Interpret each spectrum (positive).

Spectrum(spectrum_id=1, precursor_mz=298.2218, charge="1+", peaks=[(253.1640,1000,"C11H25O6+ loss of C2H7N"),(136.0619,563),(93.0553,328,"C3H9O3+"),(69.0706,310,"C5H9+"),(75.0446,248,"C3H7O2+"),(161.1170,237,"C8H17O3+"),(89.0602,148,"C4H9O2+"),(57.0343,143,"C3H5O+"),(71.0863,90,"C5H11+"),(87.0807,88,"C5H11O+")])
Assignment: Ion formula probably C13H32NO6+. Eluted at 0.9 min.

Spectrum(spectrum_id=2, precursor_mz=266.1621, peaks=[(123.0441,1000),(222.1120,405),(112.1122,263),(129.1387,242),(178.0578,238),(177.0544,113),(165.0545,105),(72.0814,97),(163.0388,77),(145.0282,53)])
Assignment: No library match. Ranked ion formulas (unconfirmed): C12H20N5O2+ (score 0.16, explains 78%). Fragments with one fitting formula: 129.1387 C7H17N2+, 112.1122 C7H14N+, 72.0814 C4H10N+. Eluted at 0.9 min.

Spectrum(spectrum_id=3, precursor_mz=261.0868, charge="1+", peaks=[(188.0703,1000,"C11H10NO2+ loss of C2H3NO2"),(170.0598,772,"C11H8NO+ loss of C2H5NO3"),(145.0759,281,"C9H9N2+"),(142.0652,115,"C10H8N+"),(74.0244,103,"C2H4NO2+"),(237.9082,36),(118.0653,24),(217.0974,21),(115.0538,17),(165.7982,14)])
Assignment: Likely O=C(O)C1Cc2c([nH]c3ccccc23)C(C(=O)O)N1 (C13H12N2O4, [M+H]+). Eluted at 1.0 min.
Ranked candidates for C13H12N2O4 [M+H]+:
O=C(O)C1Cc2c([nH]c3ccccc23)C(C(=O)O)N1 (73%)
not listed (27%)

Spectrum(spectrum_id=4, precursor_mz=234.1334, peaks=[(104.0709,1000,"C4H10NO2+"),(234.1328,133,"C10H20NO5+ precursor"),(202.1075,115,"C9H16NO4+ loss of CH4O"),(72.0450,111,"C3H6NO+"),(184.0964,108,"C9H14NO3+ loss of CH6O2"),(88.0398,104,"C3H6NO2+"),(85.0652,97,"C5H9O+"),(216.1229,80,"C10H18NO4+ loss of H2O"),(163.0392,73),(90.0551,70,"C3H8NO2+")])
Assignment: [M+H]+ of C10H19NO5; best candidate, uncertain: Methyl pantothenate, COC(=O)CCNC(=O)C(O)C(C)(C)CO. Likely class: Carboxylic acids and derivatives. Eluted at 1.0 min.
Ranked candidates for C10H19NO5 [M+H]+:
Methyl pantothenate, COC(=O)CCNC(=O)C(O)C(C)(C)CO (61%)
not listed (39%)

Spectrum(spectrum_id=5, precursor_mz=398.2017, charge="1+", peaks=[(85.0290,1000,"C4H5O2+"),(73.0292,901,"C3H5O2+"),(97.0288,607,"C5H5O2+"),(145.0493,542,"C6H9O4+"),(133.0494,474,"C5H9O4+"),(115.0391,391,"C5H7O3+"),(163.0601,368,"C6H11O5+"),(295.1013,339,"C11H19O9+"),(127.0392,329,"C6H7O3+"),(69.0343,278,"C4H5O+")])
Assignment: [M+NH4]+ of C16H28O10; a weak lead is C=C(C)CCOC1OC(COC2OCC(O)C(O)C2O)C(O)C(O)C1O or something close to it. Likely class: Fatty Acyls. Eluted at 1.0 min.

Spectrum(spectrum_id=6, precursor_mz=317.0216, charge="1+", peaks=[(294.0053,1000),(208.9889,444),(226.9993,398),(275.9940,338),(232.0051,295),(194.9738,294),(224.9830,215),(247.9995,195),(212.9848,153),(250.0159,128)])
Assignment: Probably not a sample metabolite as such: iron adduct ion, FeC13H13N2O4+. Eluted at 1.0 min.

Spectrum(spectrum_id=7, precursor_mz=474.2595, charge="1+", peaks=[(222.1120,1000,"C12H16NO3+"),(474.2590,839,"C25H36N3O6+ precursor"),(123.0440,297,"C7H7O2+"),(165.0544,245,"C9H9O3+"),(236.1279,81,"C13H18NO3+"),(72.0815,65,"C4H10N+"),(100.0760,55,"C5H10NO+"),(293.1846,26),(457.2351,24),(112.1124,22)])
Assignment: Likely Di-dihydrocaffeoyl spermidine, O=C(CCc1ccc(O)c(O)c1)NCCCCNCCCNC(=O)CCc1ccc(O)c(O)c1 (C25H35N3O6, [M+H]+). Likely class: Phenols. Eluted at 1.0 min.
Ranked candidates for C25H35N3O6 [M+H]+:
Di-dihydrocaffeoyl spermidine, O=C(CCc1ccc(O)c(O)c1)NCCCCNCCCNC(=O)CCc1ccc(O)c(O)c1 (82%)
NCCCCN(CCCNC(=O)CCc1ccc(O)c(O)c1)C(=O)CCc1ccc(O)c(O)c1 (6%)
NCCCNCCCCN(C(=O)CCc1ccc(O)c(O)c1)C(=O)CCc1ccc(O)c(O)c1 (3%)
NCCCN(CCCCNC(=O)CCc1ccc(O)c(O)c1)C(=O)CCc1ccc(O)c(O)c1 (3%)
not listed (6%)

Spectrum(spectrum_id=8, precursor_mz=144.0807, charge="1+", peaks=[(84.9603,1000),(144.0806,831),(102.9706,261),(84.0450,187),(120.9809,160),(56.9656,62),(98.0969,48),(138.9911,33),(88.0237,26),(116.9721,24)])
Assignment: Ion formula probably C10H10N+. Much of the strong signal is not assigned to this ion. Eluted at 1.0 min.

Spectrum(spectrum_id=9, precursor_mz=379.1006, charge="1+", peaks=[(379.1000,1000,"C16H20NaO9+ precursor"),(185.0422,330,"C6H10NaO5+"),(144.0809,164),(217.0471,93,"C10H10NaO4+"),(361.1400,64),(218.0660,18),(316.9723,18),(245.0587,16),(309.6816,16),(225.1035,16)])
Assignment: C16H20NaO9+; most likely C16H20O9 as [M+Na]+. No structure assigned. Eluted at 1.0 min.
Ranked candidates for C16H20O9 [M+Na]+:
COc1cc(C=CC(=O)O)ccc1OC1OC(CO)C(O)C(O)C1O (7%)
Feruloyl Hexoside, COc1cc(C=CC(=O)OC2OC(CO)C(O)C(O)C2O)ccc1O (5%)
not listed (88%)

Spectrum(spectrum_id=10, precursor_mz=374.1446, charge="1+", peaks=[(177.0549,1000,"C10H9O3+"),(195.0655,517,"C10H11O4+"),(145.0286,280,"C9H5O2+"),(85.0291,64,"C4H5O2+"),(163.0386,52,"C9H7O3+"),(149.0601,39),(117.0336,31),(97.0288,25),(145.0494,24),(234.8606,18)])
Assignment: [M+NH4]+ of C16H20O9; a weak lead is COc1cc(C=CC(=O)O)ccc1OC1OC(CO)C(O)C(O)C1O or something close to it. Likely class: Organooxygen compounds. Eluted at 1.0 min.
Ranked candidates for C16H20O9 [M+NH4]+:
COc1cc(C=CC(=O)O)ccc1OC1OC(CO)C(O)C(O)C1O (61%)
Feruloyl Hexoside, COc1cc(C=CC(=O)OC2OC(CO)C(O)C(O)C2O)ccc1O (12%)
not listed (27%)

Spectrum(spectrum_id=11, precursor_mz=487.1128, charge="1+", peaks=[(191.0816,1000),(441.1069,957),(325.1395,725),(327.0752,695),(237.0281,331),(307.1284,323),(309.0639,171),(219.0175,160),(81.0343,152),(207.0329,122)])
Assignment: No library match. Ranked ion formulas (unconfirmed): C18H23N4O10S+ (score 0.15, explains 100%). Losses from the precursor: CH2O2 to 441.1069. Fragments with one fitting formula: 81.0343 C5H5O+. Eluted at 1.0 min.

Spectrum(spectrum_id=12, precursor_mz=325.1396, charge="1+", peaks=[(191.0815,1000,"C10H11N2O2+"),(325.1393,376,"C15H21N2O6+ precursor"),(307.1291,283,"C15H19N2O5+ loss of H2O"),(81.0342,148,"C5H5O+"),(69.0344,105,"C4H5O+"),(71.0501,54,"C4H7O+"),(175.0869,53,"C10H11N2O+"),(99.0444,46,"C5H7O2+"),(173.0710,40),(147.0919,37)])
Assignment: Likely Quinoxalinedione + 2Methyl +, Cc1cc2[nH]c(=O)c(=O)n(CC(O)C(O)C(O)CO)c2cc1C (C15H20N2O6, [M+H]+). Likely class: Diazanaphthalenes. Eluted at 1.0 min.
Ranked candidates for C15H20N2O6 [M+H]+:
Quinoxalinedione + 2Methyl +, Cc1cc2[nH]c(=O)c(=O)n(CC(O)C(O)C(O)CO)c2cc1C (84%)
not listed (16%)

Spectrum(spectrum_id=13, precursor_mz=392.2912, peaks=[(213.1122,1000,"C9H15N3O3+•"),(167.0704,709,"C9H11O3+"),(100.1126,552,"C6H14N+"),(177.0547,448,"C10H9O3+"),(392.2907,439,"C22H38N3O3+ precursor"),(163.0754,344,"C10H11O2+"),(195.1017,279,"C11H15O3+"),(145.0286,183,"C9H5O2+"),(107.0495,145,"C7H7O+"),(135.0804,102,"C9H11O+")])
Assignment: C22H38N3O3+; most likely C22H37N3O3 as [M+H]+. No structure assigned. Eluted at 1.1 min.
Ranked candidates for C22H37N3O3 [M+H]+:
COc1cc(C=CC(=O)N(CCCCN(C)C)CCCCN(C)C)ccc1O (in silico) (19%)
not listed (81%)

Spectrum(spectrum_id=14, precursor_mz=420.2228, peaks=[(91.0549,1000,"C7H7+"),(73.0293,695,"C3H5O2+"),(97.0290,520,"C5H5O2+"),(85.0292,478,"C4H5O2+"),(115.0393,307,"C5H7O3+"),(295.1037,170,"C11H19O9+"),(69.0343,169,"C4H5O+"),(127.0391,159,"C6H7O3+"),(145.0498,156,"C6H9O4+"),(57.0344,146,"C3H5O+")])
Assignment: C19H34NO9+; most likely C19H30O9 as [M+NH4]+. No structure assigned. Eluted at 1.1 min.

Spectrum(spectrum_id=15, precursor_mz=291.1817, charge="1+", peaks=[(291.1816,1000,"C15H23N4O2+ precursor"),(72.0816,183,"C4H10N+"),(115.0547,126,"C9H7+"),(70.0660,117,"C4H8N+"),(114.1031,102,"C5H12N3+"),(160.0760,87,"C10H10NO+"),(98.0606,80,"C5H8NO+"),(214.1216,76,"C12H14N4+•"),(256.1453,56,"C15H18N3O+ loss of H2O + NH3"),(144.0806,48,"C10H10N+")])
Assignment: Ion formula probably C15H23N4O2+. Eluted at 1.1 min.

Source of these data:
Source: Solanum tuberosum
Mass spectrometer: Orbitrap
Material: tuber skin (periderm)
Extract: methanol with 1% acetic acid
Accession: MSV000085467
